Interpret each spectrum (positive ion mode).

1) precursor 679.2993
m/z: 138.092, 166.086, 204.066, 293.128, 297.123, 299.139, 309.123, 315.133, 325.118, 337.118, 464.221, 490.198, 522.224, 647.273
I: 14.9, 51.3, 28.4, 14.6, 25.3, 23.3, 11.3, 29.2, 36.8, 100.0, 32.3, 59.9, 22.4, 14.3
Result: [M+H]+ of C35H42N4O10; best candidate, uncertain: Hv-NCC-1, COC(=O)C1C(=O)c2c([nH]c(Cc3[nH]c(C=O)c(C)c3CCO)c2C)C1c1[nH]c(CC2NC(=O)C(C(O)CO)=C2C)c(C)c1CCC(=O)O. Likely class: Tetrapyrroles and derivatives. Estimated probability 0.55. RT 3.0 min.
Annotated peaks: 647.273 C34H39N4O9+ (CH4O lost); 522.224 C28H32N3O7+ (C7H11NO3 lost); 490.198 C27H28N3O6+ (C8H15NO4 lost); 337.118 C19H17N2O4+; 325.118 C18H17N2O4+; 315.133 C17H19N2O4+; 309.123 C18H17N2O3+; 299.139 C17H19N2O3+; 297.123 C17H17N2O3+; 293.128 C18H17N2O2+; 204.066 C11H10NO3+; 166.086 C9H12NO2+; 138.092 C8H12NO+
Possible structures for C35H42N4O10 [M+H]+ (probability): Hv-NCC-1, COC(=O)C1C(=O)c2c([nH]c(Cc3[nH]c(C=O)c(C)c3CCO)c2C)C1c1[nH]c(CC2NC(=O)C(C(O)CO)=C2C)c(C)c1CCC(=O)O (55%); not listed (45%)

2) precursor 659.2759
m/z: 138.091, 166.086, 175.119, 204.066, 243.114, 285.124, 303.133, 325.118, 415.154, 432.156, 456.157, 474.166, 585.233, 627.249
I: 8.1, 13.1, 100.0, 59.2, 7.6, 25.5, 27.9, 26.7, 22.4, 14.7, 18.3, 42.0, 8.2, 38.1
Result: Precursor loses CH4O to 627.249. Low-mass fragments fit 138.091 C8H12NO+. Formula: undetermined. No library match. RT 3.0 min.

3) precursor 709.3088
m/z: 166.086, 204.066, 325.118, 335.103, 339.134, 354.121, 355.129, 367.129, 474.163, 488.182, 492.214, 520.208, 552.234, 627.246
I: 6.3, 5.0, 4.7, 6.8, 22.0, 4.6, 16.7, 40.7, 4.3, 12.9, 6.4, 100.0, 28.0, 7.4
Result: Ranked ion formulas (unconfirmed): C36H45N4O11+ 0.13. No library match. RT 3.0 min.

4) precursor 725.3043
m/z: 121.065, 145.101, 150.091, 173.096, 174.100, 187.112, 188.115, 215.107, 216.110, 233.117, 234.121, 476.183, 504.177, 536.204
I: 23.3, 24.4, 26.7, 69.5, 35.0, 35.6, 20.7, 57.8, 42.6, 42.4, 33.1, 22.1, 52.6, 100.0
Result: Best ion formula, uncertain: C36H45N4O12+. Another ion of the same compound would help confirm this. Estimated probability 0.63. RT 3.0 min.
Annotated peaks: 536.204 C28H30N3O8+ (C8H15NO4 lost); 504.177 C27H26N3O7+; 476.183 C26H26N3O6+; 233.117 C14H17O3+; 215.107 C14H15O2+; 187.112 C13H15O+; 173.096 C12H13O+; 150.091 C9H12NO+; 145.101 C11H13+; 121.065 C8H9O+

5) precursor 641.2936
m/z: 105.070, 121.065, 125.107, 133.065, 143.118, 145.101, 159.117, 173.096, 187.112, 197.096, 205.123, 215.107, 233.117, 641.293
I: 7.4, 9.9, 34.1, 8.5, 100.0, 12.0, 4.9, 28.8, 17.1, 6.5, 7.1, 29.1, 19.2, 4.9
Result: Low-mass fragments fit 145.101 C11H13+, 143.118 C7H15N2O+, 125.107 C7H13N2+, 121.065 C8H9O+, 105.070 C8H9+. Ranked ion formulas (unconfirmed): C30H45N2O13+ 0.13. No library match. RT 3.0 min.

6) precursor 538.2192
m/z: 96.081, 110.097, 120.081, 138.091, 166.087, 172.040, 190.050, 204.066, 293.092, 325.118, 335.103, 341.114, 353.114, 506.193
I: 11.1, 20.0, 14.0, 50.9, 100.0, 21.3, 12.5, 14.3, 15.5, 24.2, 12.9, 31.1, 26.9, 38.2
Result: C28H32N3O8+; most likely C28H31N3O8 as [M+H]+. No structure assigned. Estimated probability 0.82. RT 3.1 min.
Annotated peaks: 506.193 C27H28N3O7+ (CH4O lost); 353.114 C19H17N2O5+ (C9H15NO3 lost); 341.114 C18H17N2O5+ (C10H15NO3 lost); 335.103 C19H15N2O4+; 325.118 C18H17N2O4+; 293.092 C17H13N2O3+; 204.066 C11H10NO3+; 190.050 C10H8NO3+; 172.040 C10H6NO2+; 166.087 C9H12NO2+; 138.091 C8H12NO+; 120.081 C8H10N+; 110.097 C7H12N+; 96.081 C6H10N+

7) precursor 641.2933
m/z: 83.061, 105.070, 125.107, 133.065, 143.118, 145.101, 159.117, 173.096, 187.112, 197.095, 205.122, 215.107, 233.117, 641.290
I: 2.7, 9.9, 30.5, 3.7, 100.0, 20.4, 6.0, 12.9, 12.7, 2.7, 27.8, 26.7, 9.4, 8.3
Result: Low-mass fragments fit 159.117 C12H15+, 145.101 C11H13+, 143.118 C7H15N2O+, 125.107 C7H13N2+, 105.070 C8H9+. Ranked ion formulas (unconfirmed): C31H41N6O9+ 0.15; C30H45N2O13+ 0.09. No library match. RT 3.2 min.

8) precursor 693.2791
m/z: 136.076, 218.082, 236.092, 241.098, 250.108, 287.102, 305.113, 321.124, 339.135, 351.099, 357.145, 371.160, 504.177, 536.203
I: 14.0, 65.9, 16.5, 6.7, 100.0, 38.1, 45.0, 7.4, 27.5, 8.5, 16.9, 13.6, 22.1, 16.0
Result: Low-mass fragments fit 136.076 C8H10NO+. Formula: undetermined. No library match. RT 3.2 min.

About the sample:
Sample origin: Cucumis melo
Instrument: Q Exactive
Treatment: Pseudomonas 1606 and 3610 together
Material: leaf 6
Data set: bacterized plants
